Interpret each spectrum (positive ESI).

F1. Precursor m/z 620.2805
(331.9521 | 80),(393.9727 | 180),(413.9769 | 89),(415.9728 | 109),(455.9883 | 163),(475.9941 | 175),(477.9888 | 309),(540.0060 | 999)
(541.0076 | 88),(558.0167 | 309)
Tentative composition C26H43KN7O8+. This ion alone may not settle the call. Much of the strong signal is not assigned to this ion. Observed at 45 s.

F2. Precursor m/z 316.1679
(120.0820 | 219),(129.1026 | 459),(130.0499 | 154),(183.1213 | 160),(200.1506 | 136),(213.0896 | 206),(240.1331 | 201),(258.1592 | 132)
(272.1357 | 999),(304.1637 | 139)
No confident match or formula. Observed at 168 s.

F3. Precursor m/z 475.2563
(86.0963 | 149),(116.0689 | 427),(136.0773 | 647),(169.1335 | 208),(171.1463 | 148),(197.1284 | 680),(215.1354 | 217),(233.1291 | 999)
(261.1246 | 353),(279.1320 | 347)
Ion C24H35N4O6+, likely [M+H]+ of C24H34N4O6; structure open. Class: Polypeptides. This scan alone may not settle the call. Estimated probability 0.88. Observed at 174 s.
Peaks: 233.1291 C13H17N2O2+; 197.1284 C10H17N2O2+; 169.1335 C9H17N2O+; 136.0773 C8H10NO+; 86.0963 C5H12N+
Structure candidates for C24H34N4O6 [M+H]+, most likely first: CC(C)C(N)C(=O)N1CCCC1C(=O)NC(Cc1ccc(O)cc1)C(=O)N1CCCC1C(=O)O (in silico), p=0.15; other, p=0.85

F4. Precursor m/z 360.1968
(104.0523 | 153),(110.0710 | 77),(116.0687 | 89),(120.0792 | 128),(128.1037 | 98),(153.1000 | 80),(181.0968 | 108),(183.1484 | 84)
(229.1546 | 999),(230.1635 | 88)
Tentative composition C16H30N3O4S+. Estimated probability 0.56. Observed at 175 s.
Peaks: 230.1635 C14H20N3+; 229.1546 C11H21N2O3+; 183.1484 C10H19N2O+; 181.0968 C9H13N2O2+; 120.0792 C8H10N+; 116.0687 C5H10NO2+; 110.0710 C5H8N3+; 104.0523 C4H10NS+
Structure candidates for C16H29N3O4S [M+H]+, most likely first: Met-Pro-Ile, CCC(C)C(NC(=O)C1CCCN1C(=O)C(N)CCSC)C(=O)O, p=0.22; CSCCC(N)C(=O)N1CCC(C(=O)NC(C(=O)O)C(C)C)CC1, p=0.16; Met-Pro-Leu, CSCCC(N)C(=O)N1CCCC1C(=O)NC(CC(C)C)C(=O)O, p=0.06; Met-Ile-Pro, CCC(C)C(NC(=O)C(N)CCSC)C(=O)N1CCCC1C(=O)O, p=0.04; other, p=0.52

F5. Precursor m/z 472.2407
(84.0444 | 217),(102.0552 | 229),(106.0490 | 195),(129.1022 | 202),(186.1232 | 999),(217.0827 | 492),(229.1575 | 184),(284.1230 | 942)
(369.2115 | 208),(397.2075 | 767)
Mass differences fit C2H5NO2 to 397.2075. By mass alone: 106.0490 C3H8NO3+, 102.0552 C4H8NO2+. Observed at 181 s.

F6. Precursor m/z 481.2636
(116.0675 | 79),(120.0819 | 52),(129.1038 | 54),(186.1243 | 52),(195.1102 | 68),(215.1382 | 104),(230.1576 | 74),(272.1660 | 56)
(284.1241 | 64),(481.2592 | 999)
By mass alone: 129.1038 C6H13N2O+. Observed at 187 s.

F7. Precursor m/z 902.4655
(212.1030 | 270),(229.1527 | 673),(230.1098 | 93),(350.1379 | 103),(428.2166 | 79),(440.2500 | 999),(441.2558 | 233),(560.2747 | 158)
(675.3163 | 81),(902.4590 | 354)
Ion C42H64N9O13+, likely [M+H]+ of C42H63N9O13; structure open. This scan alone may not settle the call. Estimated probability 0.90. Observed at 219 s.
Peaks: 902.4590 C42H64N9O13+ precursor; 212.1030 C9H14N3O3+
Structure candidates for C42H63N9O13 [M+H]+, most likely first: CCC(C)C(NC(=O)C1CCCN1C(=O)C(CC(N)=O)NC(=O)C1CCCN1C(=O)C(NC(=O)C(CC(=O)O)NC(=O)C(CO)NC(=O)C(N)Cc1ccccc1)C(C)CC)C(=O)O, p=0.22; other, p=0.78

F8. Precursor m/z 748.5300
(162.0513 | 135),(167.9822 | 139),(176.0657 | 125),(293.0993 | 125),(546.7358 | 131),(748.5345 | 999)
Tentative composition C38H76NaO12+. The selected precursor is its M+1 isotope peak. Estimated probability 0.63. Observed at 554 s.

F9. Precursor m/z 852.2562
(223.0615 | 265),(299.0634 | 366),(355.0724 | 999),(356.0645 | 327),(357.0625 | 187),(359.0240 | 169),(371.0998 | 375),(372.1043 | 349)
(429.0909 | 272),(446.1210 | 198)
Reads as siloxane background ion. Estimated probability 0.95. Observed at 666 s.

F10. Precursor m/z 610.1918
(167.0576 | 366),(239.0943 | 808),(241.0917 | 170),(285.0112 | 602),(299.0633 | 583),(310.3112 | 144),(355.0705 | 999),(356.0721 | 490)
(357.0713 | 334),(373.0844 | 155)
Reads as siloxane background ion. Estimated probability 0.95. Observed at 722 s.

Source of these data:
MS platform: maXis
Time: 12 h
Setting: bioreactor
Treatment: Glycocholic acid
Title: Bile Acid Bioreactor Samples
